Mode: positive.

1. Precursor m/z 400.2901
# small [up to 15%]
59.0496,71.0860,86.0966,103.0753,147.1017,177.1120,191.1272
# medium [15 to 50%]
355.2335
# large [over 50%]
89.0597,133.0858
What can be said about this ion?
Tentative composition C18H42NO8+. tR 2.8 min.
Peak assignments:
  355.2335 C16H35O8+ (C2H7N lost)
  191.1272 C9H19O4+
  177.1120 C8H17O4+
  147.1017 C7H15O3+
  133.0858 C6H13O3+
  103.0753 C5H11O2+
  89.0597 C4H9O2+
  71.0860 C5H11+
  59.0496 C3H7O+

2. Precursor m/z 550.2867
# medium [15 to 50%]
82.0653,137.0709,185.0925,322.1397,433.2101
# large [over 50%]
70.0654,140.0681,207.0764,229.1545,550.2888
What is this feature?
Tentative composition C26H40N5O8+. A better scan would help confirm this. tR 2.8 min.
Peak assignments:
  550.2888 precursor
  322.1397 C15H20N3O5+
  229.1545 C11H21N2O3+
  207.0764 C10H11N2O3+
  185.0925 C8H13N2O3+
  137.0709 C7H9N2O+
  82.0653 C5H8N+
  70.0654 C4H8N+

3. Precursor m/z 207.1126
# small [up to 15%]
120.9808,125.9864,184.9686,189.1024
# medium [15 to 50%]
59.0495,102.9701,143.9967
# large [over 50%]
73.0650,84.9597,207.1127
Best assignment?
Tentative composition C11H15N2O2+. Some main peaks are unassigned, so the spectrum may be mixed. tR 2.8 min.

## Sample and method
Organism or sample type: Homo sapiens
Instrument: Q Exactive
Preparation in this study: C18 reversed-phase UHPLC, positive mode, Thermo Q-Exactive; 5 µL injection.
Time: 19:00
Method: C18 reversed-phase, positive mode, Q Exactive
Study: SEED - - part 1 Jan 2018
Keywords: SEED, Human
